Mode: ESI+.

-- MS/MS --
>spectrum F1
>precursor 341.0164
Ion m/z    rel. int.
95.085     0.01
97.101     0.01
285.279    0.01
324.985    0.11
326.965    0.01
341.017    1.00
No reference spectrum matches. Ranked ion formulas (unconfirmed): C14H14ClN2O2S2+ 0.19; C10H15O9P2+ 0.11. Fragments with one fitting formula: 97.101 C7H13+, 95.085 C7H11+. RT 3009 s.

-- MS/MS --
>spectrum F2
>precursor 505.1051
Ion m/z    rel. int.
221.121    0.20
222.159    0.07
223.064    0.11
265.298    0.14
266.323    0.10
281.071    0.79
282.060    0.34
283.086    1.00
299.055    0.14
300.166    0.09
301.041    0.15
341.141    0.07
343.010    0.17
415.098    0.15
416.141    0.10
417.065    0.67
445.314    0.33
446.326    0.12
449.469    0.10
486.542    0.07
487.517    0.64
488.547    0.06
Reads as siloxane background ion. A better scan would help confirm this. RT 3375 s.

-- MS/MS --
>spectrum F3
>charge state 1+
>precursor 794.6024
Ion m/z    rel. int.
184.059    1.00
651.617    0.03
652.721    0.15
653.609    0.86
C46H85NO7P+; most likely C46H84NO7P as [M+H]+. No structure assigned. A better scan would help confirm this. RT 3377 s.
Assigned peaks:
  184.059 C8H10NO4+

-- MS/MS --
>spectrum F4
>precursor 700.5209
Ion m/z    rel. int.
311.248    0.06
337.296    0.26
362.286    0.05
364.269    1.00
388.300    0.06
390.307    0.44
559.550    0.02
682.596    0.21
Ion formula C39H75NO7P+; adduct and structure open. A better scan would help confirm this. RT 3388 s.

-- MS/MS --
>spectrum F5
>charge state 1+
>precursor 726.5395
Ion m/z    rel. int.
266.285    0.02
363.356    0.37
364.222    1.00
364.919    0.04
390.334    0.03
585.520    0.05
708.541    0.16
Best ion formula, uncertain: C41H77NO7P+. Class: Glycerophospholipids. RT 3443 s.
Assigned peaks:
  585.520 C39H69O3+
  364.222 C17H35NO5P+

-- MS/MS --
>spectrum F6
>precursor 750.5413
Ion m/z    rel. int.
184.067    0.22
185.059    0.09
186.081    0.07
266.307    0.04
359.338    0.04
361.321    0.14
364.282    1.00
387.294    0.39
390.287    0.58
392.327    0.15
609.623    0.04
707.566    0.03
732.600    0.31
Best ion formula, uncertain: C43H77NO7P+. Class: Glycerophospholipids. RT 3468 s.
Assigned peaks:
  392.327 C21H47NO3P+
  364.282 C22H38NO3+
  185.059 C12H9O2+

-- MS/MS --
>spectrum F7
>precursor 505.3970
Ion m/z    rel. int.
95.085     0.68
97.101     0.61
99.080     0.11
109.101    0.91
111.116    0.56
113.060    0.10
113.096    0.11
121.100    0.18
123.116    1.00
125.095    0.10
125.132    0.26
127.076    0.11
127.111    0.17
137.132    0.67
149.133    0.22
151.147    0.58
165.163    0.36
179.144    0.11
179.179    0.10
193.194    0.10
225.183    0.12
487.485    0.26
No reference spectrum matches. No formula scored well. Fragments with one fitting formula: 165.163 C12H21+, 151.147 C11H19+, 149.133 C11H17+, 137.132 C10H17+, 127.111 C8H15O+, 127.076 C7H11O2+, 125.132 C9H17+, 123.116 C9H15+, 121.100 C9H13+, 113.060 C6H9O2+, 111.116 C8H15+, 109.101 C8H13+, 97.101 C7H13+, 95.085 C7H11+. RT 3630 s.

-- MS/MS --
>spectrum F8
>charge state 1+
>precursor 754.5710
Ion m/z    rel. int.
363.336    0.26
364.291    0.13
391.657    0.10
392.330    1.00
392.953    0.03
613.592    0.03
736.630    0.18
Best ion formula, uncertain: C43H81NO7P+. RT 3644 s.

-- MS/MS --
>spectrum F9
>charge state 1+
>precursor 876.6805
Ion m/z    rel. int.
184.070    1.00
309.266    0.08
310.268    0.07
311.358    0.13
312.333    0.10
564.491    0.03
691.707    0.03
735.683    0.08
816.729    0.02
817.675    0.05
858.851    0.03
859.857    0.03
Best ion formula, uncertain: C52H95NO7P+. RT 3713 s.

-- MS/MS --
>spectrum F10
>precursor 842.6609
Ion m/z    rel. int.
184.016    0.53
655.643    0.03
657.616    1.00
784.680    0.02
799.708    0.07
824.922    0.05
C48H93NO8P+; most likely C48H92NO8P as [M+H]+. No structure assigned. A better scan would help confirm this. RT 3791 s.
Assigned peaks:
  657.616 C44H81O3+
  184.016 C7H7NO3P+

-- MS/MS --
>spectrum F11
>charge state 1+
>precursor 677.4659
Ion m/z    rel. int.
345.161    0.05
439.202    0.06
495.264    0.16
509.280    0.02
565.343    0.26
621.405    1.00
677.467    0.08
Best ion formula, uncertain: C43H66O4P+. RT 3837 s.
Assigned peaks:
  677.467 C43H66O4P+ (precursor)
  621.405 C39H58O4P+
  565.343 C35H50O4P+
  495.264 C30H40O4P+
  439.202 C26H32O4P+
  345.161 C20H26O3P+

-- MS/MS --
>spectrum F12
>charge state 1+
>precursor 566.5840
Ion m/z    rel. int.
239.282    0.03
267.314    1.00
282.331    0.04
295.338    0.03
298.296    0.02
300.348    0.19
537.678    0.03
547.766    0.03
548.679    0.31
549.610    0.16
Ion formula C37H76NO2+; adduct and structure open. A better scan would help confirm this. Much of the strong signal is not assigned to this ion. RT 3869 s.

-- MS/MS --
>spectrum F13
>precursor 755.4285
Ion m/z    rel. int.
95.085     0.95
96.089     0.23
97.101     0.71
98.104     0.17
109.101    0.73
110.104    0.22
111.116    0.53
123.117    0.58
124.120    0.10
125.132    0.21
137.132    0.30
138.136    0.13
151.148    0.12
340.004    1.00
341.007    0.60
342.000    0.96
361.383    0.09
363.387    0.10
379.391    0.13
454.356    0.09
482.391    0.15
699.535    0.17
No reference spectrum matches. Ranked ion formulas (unconfirmed): C38H63N2O13+ 0.09. Fragments with one fitting formula: 151.148 C11H19+, 137.132 C10H17+, 125.132 C9H17+, 123.117 C9H15+, 111.116 C8H15+, 109.101 C8H13+, 97.101 C7H13+, 95.085 C7H11+. RT 3893 s.

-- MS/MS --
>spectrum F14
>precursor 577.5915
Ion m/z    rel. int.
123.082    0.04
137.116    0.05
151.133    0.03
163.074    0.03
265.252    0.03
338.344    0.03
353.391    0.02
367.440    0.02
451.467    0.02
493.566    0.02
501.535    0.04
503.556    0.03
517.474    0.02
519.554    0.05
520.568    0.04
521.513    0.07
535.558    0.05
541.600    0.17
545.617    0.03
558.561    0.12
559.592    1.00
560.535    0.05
Best ion formula, uncertain: C39H77O2+. A better scan would help confirm this. RT 3914 s.

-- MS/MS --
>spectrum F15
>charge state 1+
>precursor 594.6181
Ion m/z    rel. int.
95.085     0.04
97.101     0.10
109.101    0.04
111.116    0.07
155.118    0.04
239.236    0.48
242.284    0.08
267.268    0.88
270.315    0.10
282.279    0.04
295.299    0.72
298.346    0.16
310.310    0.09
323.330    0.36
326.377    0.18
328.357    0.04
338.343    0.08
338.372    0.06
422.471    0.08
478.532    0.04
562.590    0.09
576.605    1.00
C39H80NO2+; most likely C39H79NO2 as [M+H]+. No structure assigned. RT 4014 s.
Assigned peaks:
  576.605 C39H78NO+
  562.590 C38H76NO+
  422.471 C29H60N+
  326.377 C22H48N+
  323.330 C22H43O+
  310.310 C20H40NO+
  298.346 C20H44N+
  295.299 C20H39O+
  270.315 C18H40N+
  267.268 C18H35O+
  242.284 C16H36N+
  239.236 C16H31O+
  111.116 C8H15+
  109.101 C8H13+
  97.101 C7H13+
  95.085 C7H11+

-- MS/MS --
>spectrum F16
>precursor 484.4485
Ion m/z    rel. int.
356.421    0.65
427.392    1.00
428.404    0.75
Best ion formula, uncertain: C33H58NO+. RT 4021 s.

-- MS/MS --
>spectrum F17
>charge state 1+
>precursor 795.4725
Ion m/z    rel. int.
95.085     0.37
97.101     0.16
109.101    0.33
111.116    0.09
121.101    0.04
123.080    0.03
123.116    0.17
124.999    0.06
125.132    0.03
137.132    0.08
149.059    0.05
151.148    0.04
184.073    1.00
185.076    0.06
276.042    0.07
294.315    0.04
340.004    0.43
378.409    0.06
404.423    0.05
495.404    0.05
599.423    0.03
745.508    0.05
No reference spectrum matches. No formula scored well. Fragments with one fitting formula: 137.132 C10H17+, 123.116 C9H15+, 111.116 C8H15+, 109.101 C8H13+, 97.101 C7H13+, 95.085 C7H11+. RT 4051 s.

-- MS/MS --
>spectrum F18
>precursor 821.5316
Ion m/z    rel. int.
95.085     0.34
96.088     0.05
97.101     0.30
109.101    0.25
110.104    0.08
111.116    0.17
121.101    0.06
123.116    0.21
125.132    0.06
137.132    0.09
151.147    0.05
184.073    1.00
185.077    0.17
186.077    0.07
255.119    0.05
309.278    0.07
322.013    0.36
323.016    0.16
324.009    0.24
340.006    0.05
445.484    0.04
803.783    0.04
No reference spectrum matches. No formula scored well. Fragments with one fitting formula: 137.132 C10H17+, 125.132 C9H17+, 123.116 C9H15+, 121.101 C9H13+, 111.116 C8H15+, 109.101 C8H13+, 97.101 C7H13+, 95.085 C7H11+. RT 4058 s.

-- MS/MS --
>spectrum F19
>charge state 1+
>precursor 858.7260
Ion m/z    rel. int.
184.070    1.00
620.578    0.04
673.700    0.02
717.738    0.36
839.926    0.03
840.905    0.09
Best ion formula, uncertain: C50H101NO7P+. A better scan would help confirm this. RT 4116 s.

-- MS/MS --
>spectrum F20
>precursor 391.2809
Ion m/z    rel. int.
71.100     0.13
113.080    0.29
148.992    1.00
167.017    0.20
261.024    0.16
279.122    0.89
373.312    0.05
Best ion formula, uncertain: C22H40NaO4+. A better scan would help confirm this. Much of the strong signal is not assigned to this ion. RT 4129 s.

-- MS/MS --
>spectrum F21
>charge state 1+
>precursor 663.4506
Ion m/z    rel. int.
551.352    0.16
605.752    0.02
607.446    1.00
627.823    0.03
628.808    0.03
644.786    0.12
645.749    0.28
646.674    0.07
Ion formula C42H64O4P+; adduct and structure open. A better scan would help confirm this. Much of the strong signal is not assigned to this ion. RT 4227 s.

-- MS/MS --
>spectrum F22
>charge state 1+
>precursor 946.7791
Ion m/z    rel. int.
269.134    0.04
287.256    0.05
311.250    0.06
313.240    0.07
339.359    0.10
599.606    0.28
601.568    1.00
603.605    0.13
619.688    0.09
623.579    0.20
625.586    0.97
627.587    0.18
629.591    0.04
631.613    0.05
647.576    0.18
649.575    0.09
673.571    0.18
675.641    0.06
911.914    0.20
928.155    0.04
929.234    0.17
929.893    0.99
Best ion formula, uncertain: C61H104NO6+. RT 4238 s.

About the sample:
Organism or sample type: Homo sapiens
Acquired on: LTQ Orbitrap Velos
Preparation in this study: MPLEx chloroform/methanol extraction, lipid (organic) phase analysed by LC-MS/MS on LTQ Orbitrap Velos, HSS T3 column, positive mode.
Study design: Primary human microvascular endothelial cells were infected with icMERS-CoV or mock-treated, and lipids were profiled over a 0 to 48 h time course. The design compares infected cells with time-matched mock controls to capture the host lipidome response.
Sample: time: 12 h; material: primary human microvascular endothelial cells; method: lipidomics, positive mode, HSS T3 column, LTQ Orbitrap Velos; extract: MPLEx chloroform phase (lipids); treatment: mock infection
Study: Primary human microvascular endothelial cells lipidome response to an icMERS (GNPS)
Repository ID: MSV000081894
